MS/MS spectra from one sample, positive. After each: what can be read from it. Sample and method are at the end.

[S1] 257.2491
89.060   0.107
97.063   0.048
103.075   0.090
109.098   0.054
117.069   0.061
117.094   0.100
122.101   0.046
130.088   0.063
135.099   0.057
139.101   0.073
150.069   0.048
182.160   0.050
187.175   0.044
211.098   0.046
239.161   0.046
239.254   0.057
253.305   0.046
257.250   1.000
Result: Tentative composition C16H33O2+. This scan alone may not settle the call. Observed at 10.2 min.

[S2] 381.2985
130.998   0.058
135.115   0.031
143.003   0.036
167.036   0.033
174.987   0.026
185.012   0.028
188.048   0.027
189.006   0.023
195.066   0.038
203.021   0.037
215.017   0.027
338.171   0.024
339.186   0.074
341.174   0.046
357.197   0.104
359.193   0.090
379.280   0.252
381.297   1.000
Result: Tentative composition C21H42NaO4+. This scan alone may not settle the call. Observed at 10.5 min.

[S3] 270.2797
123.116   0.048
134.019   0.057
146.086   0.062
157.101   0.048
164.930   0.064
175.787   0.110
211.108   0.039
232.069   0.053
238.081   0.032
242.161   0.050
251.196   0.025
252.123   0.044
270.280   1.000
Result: Tentative composition C17H36NO+. This scan alone may not settle the call. Observed at 10.3 min.

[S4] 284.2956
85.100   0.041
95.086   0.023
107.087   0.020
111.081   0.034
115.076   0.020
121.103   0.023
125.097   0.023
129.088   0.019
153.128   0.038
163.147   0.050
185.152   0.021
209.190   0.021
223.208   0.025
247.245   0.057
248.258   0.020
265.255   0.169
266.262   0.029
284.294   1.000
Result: Ion formula C18H38NO+; adduct and structure open. This scan alone may not settle the call. Observed at 10.4 min.

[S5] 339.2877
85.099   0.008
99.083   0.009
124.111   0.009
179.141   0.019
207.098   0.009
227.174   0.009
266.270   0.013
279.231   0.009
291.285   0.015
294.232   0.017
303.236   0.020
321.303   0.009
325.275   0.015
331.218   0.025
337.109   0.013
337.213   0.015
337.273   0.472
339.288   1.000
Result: Ion formula C21H39O3+; adduct and structure open. This scan alone may not settle the call. Observed at 10.3 min.

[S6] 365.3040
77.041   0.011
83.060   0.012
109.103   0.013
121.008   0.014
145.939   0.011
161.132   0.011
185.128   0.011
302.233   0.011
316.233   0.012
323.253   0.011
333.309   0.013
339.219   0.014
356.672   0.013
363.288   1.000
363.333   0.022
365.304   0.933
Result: Ion formula C21H42NaO3+; adduct and structure open. This ion alone may not settle the call. Observed at 10.4 min.

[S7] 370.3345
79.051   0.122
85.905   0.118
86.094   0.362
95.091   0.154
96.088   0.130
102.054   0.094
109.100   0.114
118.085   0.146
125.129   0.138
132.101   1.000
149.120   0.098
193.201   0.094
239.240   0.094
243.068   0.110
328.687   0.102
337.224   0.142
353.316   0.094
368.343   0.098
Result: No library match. Formula: undetermined. Small ions: 118.085 C5H12NO2+, 102.054 C4H8NO2+. Observed at 10.2 min.

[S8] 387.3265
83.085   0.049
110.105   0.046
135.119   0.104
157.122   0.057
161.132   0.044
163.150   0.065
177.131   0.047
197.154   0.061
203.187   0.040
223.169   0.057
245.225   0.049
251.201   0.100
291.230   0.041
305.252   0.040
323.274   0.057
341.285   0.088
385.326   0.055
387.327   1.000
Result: Tentative composition C26H43O2+. This scan alone may not settle the call. Observed at 10.3 min.

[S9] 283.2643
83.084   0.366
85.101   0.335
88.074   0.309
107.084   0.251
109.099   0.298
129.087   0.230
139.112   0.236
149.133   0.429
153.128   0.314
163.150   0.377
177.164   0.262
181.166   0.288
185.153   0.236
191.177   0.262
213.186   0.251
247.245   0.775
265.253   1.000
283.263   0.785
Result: Ion formula C18H35O2+; adduct and structure open. Observed at 10.5 min.

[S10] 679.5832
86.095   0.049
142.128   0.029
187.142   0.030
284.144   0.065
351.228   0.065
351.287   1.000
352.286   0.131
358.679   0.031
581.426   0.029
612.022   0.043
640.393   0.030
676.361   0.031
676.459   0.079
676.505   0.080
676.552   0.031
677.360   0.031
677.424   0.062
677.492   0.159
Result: Tentative composition C40H80NaO6+. This scan alone may not settle the call. Estimated probability 0.87. Observed at 10.4 min.

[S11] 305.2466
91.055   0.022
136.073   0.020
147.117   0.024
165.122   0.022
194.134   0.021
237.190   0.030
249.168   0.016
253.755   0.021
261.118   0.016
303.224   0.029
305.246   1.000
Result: Tentative composition C20H33O2+. This scan alone may not settle the call. Observed at 10.4 min.

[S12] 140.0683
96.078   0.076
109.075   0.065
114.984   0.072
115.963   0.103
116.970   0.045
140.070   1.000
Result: Tentative composition C5H11NNaO2+. This ion alone may not settle the call. Observed at 10.2 min.

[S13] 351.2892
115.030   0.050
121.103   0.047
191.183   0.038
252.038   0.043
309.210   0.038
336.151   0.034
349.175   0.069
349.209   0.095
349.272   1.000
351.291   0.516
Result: Tentative composition C20H40NaO3+. This ion alone may not settle the call. Observed at 10.5 min.

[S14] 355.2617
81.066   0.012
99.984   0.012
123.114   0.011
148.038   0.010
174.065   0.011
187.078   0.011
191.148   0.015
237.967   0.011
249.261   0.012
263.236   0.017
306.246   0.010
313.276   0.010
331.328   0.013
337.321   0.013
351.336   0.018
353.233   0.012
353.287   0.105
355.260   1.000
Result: Tentative composition C22H36NaO2+. This ion alone may not settle the call. Observed at 10.5 min.

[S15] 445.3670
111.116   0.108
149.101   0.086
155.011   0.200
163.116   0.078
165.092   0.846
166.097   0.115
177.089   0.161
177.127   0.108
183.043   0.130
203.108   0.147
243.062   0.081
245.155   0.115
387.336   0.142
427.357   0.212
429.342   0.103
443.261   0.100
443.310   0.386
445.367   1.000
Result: Tentative composition C29H49O3+. Estimated probability 0.59. Observed at 10.2 min.
Peaks:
111.116 C8H15+
165.092 C10H13O2+
177.089 C11H13O2+
177.127 C12H17O+
203.108 C13H15O2+
245.155 C16H21O2+
427.357 C29H47O2+ (loss of H2O)
445.367 precursor

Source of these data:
Organism: Mus musculus
Instrument: maXis
Run details: material: feces; strain: C57Bl/6; antibiotics: none; time: 11 months; health: NASH, HCC, CD8KO; extract: ethanol-water (9:1); genotype: Cd8a knockout; method: reverse phase C18, ESI positive, maXis Impact HD; treatment: high-fat diet
Data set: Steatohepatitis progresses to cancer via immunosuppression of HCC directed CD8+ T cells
